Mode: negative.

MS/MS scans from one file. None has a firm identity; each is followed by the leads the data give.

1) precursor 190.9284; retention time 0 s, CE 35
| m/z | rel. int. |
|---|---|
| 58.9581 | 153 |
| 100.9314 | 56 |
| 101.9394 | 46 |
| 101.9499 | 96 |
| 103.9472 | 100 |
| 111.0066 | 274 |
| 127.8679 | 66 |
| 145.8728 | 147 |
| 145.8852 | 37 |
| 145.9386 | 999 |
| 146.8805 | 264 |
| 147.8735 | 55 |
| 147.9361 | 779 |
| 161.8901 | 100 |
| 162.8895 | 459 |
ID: Reads as inorganic or metal-containing ion. Confidence 0.80.

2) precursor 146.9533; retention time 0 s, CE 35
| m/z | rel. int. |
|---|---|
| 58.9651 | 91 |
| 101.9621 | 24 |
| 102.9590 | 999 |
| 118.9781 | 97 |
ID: Reads as inorganic or metal-containing ion. Confidence 0.65.

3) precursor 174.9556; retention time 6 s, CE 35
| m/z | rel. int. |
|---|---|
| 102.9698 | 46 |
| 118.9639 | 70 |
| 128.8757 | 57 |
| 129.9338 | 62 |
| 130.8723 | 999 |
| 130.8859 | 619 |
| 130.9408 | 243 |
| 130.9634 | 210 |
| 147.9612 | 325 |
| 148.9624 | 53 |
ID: Reads as inorganic or metal-containing ion. Confidence 0.80.

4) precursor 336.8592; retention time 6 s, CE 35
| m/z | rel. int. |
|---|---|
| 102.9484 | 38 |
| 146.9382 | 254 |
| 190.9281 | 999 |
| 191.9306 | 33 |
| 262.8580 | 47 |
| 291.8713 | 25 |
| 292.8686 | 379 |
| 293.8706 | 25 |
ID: Reads as inorganic or metal-containing ion. Confidence 0.80.

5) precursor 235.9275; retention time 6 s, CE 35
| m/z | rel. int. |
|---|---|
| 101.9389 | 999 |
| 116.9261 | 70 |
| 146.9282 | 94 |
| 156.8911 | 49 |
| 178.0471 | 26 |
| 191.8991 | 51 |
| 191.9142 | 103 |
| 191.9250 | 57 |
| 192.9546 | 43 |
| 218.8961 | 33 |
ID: Reads as inorganic or metal-containing ion. Confidence 0.80.

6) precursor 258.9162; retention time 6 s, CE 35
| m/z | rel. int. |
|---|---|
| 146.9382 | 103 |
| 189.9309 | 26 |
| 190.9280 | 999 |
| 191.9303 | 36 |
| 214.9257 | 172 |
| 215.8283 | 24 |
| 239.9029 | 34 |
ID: Reads as inorganic or metal-containing ion. Confidence 0.80.

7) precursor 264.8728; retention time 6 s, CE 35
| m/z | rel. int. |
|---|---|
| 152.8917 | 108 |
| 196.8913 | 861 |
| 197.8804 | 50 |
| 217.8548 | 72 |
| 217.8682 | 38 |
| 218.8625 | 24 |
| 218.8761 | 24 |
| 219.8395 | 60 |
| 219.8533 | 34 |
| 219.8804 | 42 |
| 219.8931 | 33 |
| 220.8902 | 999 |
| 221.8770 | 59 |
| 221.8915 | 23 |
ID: Reads as inorganic or metal-containing ion. Confidence 0.65.

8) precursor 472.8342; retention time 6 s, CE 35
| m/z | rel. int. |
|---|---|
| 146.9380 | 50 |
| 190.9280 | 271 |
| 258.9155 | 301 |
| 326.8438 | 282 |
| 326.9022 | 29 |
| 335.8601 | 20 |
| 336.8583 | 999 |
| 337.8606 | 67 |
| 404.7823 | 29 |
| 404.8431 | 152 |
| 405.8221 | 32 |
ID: Reads as inorganic or metal-containing ion. Confidence 0.80.

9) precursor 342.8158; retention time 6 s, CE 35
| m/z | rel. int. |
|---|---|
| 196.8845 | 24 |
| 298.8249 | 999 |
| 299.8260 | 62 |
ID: Reads as inorganic or metal-containing ion. Confidence 0.65.

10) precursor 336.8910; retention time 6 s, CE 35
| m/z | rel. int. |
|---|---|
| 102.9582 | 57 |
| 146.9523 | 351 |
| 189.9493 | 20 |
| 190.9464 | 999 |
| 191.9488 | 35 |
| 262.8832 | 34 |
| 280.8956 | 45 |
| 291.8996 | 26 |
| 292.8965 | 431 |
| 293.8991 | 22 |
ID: Reads as inorganic or metal-containing ion. Confidence 0.80.

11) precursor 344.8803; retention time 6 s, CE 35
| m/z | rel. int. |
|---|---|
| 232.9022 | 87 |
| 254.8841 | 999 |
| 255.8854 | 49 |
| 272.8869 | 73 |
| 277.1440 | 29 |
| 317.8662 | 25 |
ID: Reads as inorganic or metal-containing ion. Confidence 0.80.

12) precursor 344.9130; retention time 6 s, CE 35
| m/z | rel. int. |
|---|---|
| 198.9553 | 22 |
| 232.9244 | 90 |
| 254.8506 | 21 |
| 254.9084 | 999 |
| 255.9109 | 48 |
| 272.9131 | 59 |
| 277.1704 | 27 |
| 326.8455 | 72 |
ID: Reads as inorganic or metal-containing ion. Confidence 0.80.

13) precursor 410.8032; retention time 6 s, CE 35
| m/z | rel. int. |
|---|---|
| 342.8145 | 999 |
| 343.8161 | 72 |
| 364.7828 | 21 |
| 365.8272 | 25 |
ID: Reads as inorganic or metal-containing ion. Confidence 0.65.

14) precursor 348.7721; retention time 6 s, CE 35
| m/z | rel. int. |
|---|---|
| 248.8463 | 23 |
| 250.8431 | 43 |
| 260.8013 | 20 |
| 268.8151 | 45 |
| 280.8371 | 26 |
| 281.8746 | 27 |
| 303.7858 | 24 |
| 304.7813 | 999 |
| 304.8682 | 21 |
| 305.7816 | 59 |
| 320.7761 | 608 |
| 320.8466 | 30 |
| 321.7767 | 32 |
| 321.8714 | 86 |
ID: Reads as inorganic or metal-containing ion. Confidence 0.65.

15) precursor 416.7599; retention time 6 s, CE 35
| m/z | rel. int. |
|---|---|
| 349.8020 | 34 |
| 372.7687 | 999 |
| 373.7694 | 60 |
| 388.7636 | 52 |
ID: Reads as inorganic or metal-containing ion. Confidence 0.65.
